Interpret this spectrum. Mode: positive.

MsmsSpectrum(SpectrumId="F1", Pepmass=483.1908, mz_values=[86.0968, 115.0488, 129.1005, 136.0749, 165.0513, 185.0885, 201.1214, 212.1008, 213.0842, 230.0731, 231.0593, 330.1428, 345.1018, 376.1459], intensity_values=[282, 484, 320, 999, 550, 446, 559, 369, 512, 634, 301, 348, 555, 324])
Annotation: Small ions: 86.0968 C5H12N+. No formula scored well. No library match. Retention time: 3.4 min.

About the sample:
Source given for the study: food metagenome
Instrument: maXis
Study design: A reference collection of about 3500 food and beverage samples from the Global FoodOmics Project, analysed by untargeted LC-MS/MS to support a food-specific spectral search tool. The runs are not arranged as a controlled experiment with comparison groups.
Extract: ethanol
Material: food and beverage
Method: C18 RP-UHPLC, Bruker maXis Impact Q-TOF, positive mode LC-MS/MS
Title: Global Foodomics dataset 3500
